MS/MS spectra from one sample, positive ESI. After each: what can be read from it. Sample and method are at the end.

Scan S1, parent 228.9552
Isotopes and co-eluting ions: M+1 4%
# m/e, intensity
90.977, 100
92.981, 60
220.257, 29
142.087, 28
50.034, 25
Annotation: Likely inorganic or metal-containing ion. RT 515 s. Collision energy 50.

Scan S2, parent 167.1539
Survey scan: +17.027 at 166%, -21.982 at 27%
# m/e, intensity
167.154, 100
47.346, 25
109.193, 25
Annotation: Tentative composition C10H19N2+. This scan alone may not settle the call. RT 516 s. Collision energy 50.

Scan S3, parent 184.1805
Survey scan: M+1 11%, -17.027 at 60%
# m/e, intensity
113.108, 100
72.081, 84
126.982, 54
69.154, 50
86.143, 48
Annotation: Ion C10H22N3+, likely [M+H]+ of C10H21N3; structure open. RT 516 s. Collision energy 50.
Peak formulas, by exact mass: 113.108: C6H13N2+ (loss of C4H9N); 72.081: C4H10N+

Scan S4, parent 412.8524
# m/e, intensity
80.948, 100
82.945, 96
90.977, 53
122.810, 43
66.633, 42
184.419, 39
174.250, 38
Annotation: Likely inorganic or metal-containing ion. This scan alone may not settle the call. RT 514 s. Collision energy 50.

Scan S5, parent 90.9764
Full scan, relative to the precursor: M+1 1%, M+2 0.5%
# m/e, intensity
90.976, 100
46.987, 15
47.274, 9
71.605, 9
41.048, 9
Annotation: Likely inorganic or metal-containing ion. This scan alone may not settle the call. RT 516 s. Collision energy 50.

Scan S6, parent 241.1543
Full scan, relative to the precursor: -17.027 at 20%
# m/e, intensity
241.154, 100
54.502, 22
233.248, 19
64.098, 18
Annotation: Ion formula C12H21N2O3+; adduct and structure open. This scan alone may not settle the call. RT 516 s. Collision energy 50.

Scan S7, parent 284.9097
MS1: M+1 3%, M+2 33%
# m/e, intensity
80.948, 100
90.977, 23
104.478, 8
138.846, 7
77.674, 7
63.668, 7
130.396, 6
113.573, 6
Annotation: Likely salt cluster ion: C3H3O6ClNa5+. RT 513 s. Collision energy 50.

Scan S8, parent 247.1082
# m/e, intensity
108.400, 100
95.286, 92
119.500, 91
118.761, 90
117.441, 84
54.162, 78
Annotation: Tentative composition C8H20N2NaO3S+. This scan alone may not settle the call. Some main peaks are unassigned, so the spectrum may be mixed. RT 515 s. Collision energy 50.

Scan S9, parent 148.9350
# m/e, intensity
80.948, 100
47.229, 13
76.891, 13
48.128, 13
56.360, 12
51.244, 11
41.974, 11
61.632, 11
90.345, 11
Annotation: Likely salt cluster ion: CHO2ClNa3+. This scan alone may not settle the call. RT 514 s. Collision energy 50.

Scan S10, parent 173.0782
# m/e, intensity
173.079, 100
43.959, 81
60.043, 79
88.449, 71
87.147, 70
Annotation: Ion formula C6H14NaO4+; adduct and structure open. Another ion of the same compound would help confirm this. Some main peaks are unassigned, so the spectrum may be mixed. RT 513 s. Collision energy 50.

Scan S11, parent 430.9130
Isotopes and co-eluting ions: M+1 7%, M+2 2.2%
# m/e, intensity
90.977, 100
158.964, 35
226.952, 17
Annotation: Likely salt cluster ion: C6H6O12Na7+. RT 516 s. Collision energy 50.

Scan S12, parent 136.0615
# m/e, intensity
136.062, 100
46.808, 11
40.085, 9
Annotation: Ion formula C5H6N5+; adduct and structure open. This scan alone may not settle the call. RT 515 s. Collision energy 50.

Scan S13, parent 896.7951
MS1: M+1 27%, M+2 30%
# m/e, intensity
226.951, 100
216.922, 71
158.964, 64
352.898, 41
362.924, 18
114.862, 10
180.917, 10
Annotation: Likely salt cluster ion: C12H12O24ClNa14+. RT 513 s. Collision energy 50.

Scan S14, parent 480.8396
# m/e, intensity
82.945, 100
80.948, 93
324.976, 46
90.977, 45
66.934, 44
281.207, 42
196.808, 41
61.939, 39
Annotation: Likely inorganic or metal-containing ion. RT 515 s. Collision energy 50.

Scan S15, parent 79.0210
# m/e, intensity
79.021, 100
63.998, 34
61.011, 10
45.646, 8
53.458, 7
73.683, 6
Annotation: Dimethyl sulfoxide, C[S+](C)[O-]; C2H6OS, [M+H]+. No standard was run. RT 515 s. Collision energy 50.
Peak formulas, by exact mass: 79.021: C2H7OS+ precursor; 61.011: C2H5S+ (loss of H2O)
Candidates for C2H6OS [M+H]+, with the chance of each: Dimethyl sulfoxide, C[S+](C)[O-]: 0.90; something else: 0.10

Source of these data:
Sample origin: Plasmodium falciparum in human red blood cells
MS platform: Thermo Orbitrap Exploris 240
Sample metadata: material: red blood cells; health: infected; dose: 41 µM; strain: PfD7-GFP; time: 12 h; chromatography: HILIC; Atlantis Premier BEH Z-HILIC (100 x 2.1mm, 1.7um)
Study: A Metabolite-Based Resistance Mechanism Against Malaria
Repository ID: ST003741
